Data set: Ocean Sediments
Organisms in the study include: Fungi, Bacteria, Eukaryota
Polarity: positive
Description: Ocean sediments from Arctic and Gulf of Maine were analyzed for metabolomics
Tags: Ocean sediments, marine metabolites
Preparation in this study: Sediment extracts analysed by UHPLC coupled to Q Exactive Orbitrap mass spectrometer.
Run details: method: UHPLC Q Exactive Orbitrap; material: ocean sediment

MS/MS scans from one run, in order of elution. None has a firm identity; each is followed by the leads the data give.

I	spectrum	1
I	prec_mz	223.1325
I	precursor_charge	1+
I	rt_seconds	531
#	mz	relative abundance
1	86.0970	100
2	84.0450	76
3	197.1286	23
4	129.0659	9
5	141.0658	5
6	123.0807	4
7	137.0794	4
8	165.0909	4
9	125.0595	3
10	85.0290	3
By mass alone: 86.0970 C5H12N+. No formula scored well. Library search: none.

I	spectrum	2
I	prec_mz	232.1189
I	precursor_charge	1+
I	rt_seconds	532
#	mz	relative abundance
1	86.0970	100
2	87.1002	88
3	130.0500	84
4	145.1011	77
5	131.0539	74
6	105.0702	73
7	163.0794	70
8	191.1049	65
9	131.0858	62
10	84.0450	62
By mass alone: 130.0500 C5H8NO3+, 86.0970 C5H12N+, 84.0450 C4H6NO+. No formula scored well. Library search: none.

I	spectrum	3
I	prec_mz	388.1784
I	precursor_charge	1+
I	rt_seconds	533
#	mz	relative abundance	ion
1	122.0273	100	C3H8NO2S+
2	91.0547	41	C7H7+
3	93.0704	38	C7H9+
4	105.0702	34	C8H9+
5	119.0858	33	C9H11+
6	171.1168	32	C13H15+
7	129.0701	31	C10H9+
8	79.0548	31	C6H7+
9	81.0705	24	C6H9+
10	135.1168	22	C10H15+
Tentative composition C18H30NO6S+. Estimated probability 0.51.
